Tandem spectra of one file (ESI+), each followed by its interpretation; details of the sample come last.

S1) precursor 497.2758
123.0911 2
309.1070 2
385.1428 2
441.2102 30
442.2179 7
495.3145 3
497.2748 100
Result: Tentative composition C26H34N8NaO+. A better scan would help confirm this. Retention 5.6 min.

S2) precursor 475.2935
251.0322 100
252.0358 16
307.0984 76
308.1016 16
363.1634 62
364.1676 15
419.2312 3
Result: Tentative composition C26H35N8O+. This ion alone may not settle the call. Much of the strong signal is not assigned to this ion. Retention 5.6 min.

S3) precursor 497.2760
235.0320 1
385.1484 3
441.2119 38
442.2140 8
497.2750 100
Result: Tentative composition C26H34N8NaO+. A better scan would help confirm this. Retention 5.6 min.
Peak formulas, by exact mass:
  m/z 385.1484 C18H18N8NaO+
  m/z 441.2119 C22H26N8NaO+ (C4H8 lost)
  m/z 497.2750 precursor

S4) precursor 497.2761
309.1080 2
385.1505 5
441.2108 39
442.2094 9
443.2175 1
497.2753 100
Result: Tentative composition C26H34N8NaO+. A better scan would help confirm this. Retention 5.7 min.
Peak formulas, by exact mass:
  m/z 385.1505 C18H18N8NaO+
  m/z 441.2108 C22H26N8NaO+ (C4H8 lost)
  m/z 497.2753 precursor

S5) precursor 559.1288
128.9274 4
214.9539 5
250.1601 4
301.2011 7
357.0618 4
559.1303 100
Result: Tentative composition C26H25ClN6NaO3S+. A better scan would help confirm this. Retention 6.2 min.

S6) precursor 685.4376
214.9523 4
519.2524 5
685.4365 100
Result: Composition C42H63NaO4P+; not identified further. This ion alone may not settle the call. Retention 6.5 min.

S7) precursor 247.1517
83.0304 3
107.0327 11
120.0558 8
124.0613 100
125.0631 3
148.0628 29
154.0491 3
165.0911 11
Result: No annotation. Retention 6.5 min.

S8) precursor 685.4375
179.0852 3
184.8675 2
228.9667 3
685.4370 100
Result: Tentative composition C42H63NaO4P+. A better scan would help confirm this. Retention 6.5 min.
Peak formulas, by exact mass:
  m/z 179.0852 C14H11+
  m/z 685.4370 precursor

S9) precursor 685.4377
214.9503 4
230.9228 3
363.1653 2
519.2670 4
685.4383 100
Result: Tentative composition C42H63NaO4P+. A better scan would help confirm this. Retention 6.5 min.

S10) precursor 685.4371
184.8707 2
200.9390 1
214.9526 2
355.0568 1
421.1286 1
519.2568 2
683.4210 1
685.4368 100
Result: Composition C42H63NaO4P+; not identified further. This ion alone may not settle the call. Retention 6.8 min.

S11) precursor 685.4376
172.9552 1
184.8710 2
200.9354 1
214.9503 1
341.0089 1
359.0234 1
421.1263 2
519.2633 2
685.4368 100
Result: Composition C42H63NaO4P+; not identified further. This ion alone may not settle the call. Retention 6.9 min.

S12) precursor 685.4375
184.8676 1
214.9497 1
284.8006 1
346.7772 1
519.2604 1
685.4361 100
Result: Composition C42H63NaO4P+; not identified further. This ion alone may not settle the call. Retention 7.1 min.

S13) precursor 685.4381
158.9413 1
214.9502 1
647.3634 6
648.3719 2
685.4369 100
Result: Tentative composition C42H63NaO4P+. This ion alone may not settle the call. Retention 7.7 min.

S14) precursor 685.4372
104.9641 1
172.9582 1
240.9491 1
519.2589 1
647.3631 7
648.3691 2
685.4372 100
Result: Tentative composition C42H63NaO4P+. This ion alone may not settle the call. Retention 7.7 min.

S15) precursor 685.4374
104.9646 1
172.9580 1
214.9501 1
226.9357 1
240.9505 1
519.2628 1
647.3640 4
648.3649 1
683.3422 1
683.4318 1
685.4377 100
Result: Tentative composition C42H63NaO4P+. This ion alone may not settle the call. Retention 7.8 min.

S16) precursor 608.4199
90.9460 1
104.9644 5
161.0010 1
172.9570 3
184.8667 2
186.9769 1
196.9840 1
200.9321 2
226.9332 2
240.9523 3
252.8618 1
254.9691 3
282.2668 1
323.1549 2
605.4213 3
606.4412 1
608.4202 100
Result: Tentative composition C31H64NO6P2+. A better scan would help confirm this. Retention 7.9 min.

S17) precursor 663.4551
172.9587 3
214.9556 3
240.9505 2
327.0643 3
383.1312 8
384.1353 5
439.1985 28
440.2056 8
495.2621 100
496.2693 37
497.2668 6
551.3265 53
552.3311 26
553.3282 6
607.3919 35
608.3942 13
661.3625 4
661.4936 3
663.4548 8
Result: Composition C42H64O4P+; not identified further. A better scan would help confirm this. Retention 8.4 min.

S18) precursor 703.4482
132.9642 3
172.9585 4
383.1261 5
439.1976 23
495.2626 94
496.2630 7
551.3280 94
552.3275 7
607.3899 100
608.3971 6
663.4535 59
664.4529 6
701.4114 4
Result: Tentative composition C42H65NaO5P+. Retention 8.4 min.
Peak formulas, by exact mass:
  m/z 495.2626 C28H41NaO4P+

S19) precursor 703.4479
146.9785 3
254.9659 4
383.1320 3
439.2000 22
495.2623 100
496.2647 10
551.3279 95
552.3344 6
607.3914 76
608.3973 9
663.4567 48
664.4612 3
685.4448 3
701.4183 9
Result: Tentative composition C42H65NaO5P+. Retention 8.5 min.
Peak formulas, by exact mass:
  m/z 439.2000 C24H33NaO4P+
  m/z 495.2623 C28H41NaO4P+
  m/z 607.3914 C38H56O4P+ (C4H9NaO lost)

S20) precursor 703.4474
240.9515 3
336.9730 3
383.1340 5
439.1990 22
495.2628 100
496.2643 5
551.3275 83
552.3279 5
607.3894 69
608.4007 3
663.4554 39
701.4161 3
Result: Tentative composition C42H65NaO5P+. Retention 8.5 min.
Peak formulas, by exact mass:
  m/z 495.2628 C28H41NaO4P+
  m/z 663.4554 C42H64O4P+ (HNaO lost)

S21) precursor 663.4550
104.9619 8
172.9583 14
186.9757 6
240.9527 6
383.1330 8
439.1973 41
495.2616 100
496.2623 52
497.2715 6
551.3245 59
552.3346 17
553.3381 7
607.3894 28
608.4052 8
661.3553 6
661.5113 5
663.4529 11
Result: Composition C42H64O4P+; not identified further. A better scan would help confirm this. Retention 8.5 min.

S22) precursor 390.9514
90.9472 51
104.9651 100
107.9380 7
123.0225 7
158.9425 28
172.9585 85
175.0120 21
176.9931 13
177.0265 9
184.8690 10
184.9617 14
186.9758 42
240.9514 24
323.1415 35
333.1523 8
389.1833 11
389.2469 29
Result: Likely inorganic or metal-containing ion. Retention 9.0 min.

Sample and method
Organism listed for the study: Skin microbe isolates
Mass spectrometer: impact HD
Study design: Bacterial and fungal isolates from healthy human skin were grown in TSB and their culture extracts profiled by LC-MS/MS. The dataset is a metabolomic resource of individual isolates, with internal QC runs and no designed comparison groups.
Setting: human skin isolate
Extract: SPE HLB, 100% MeOH elution
Medium: TSB
Material: culture extract of skin isolate
Study: Human Skin Microbiome Isolates
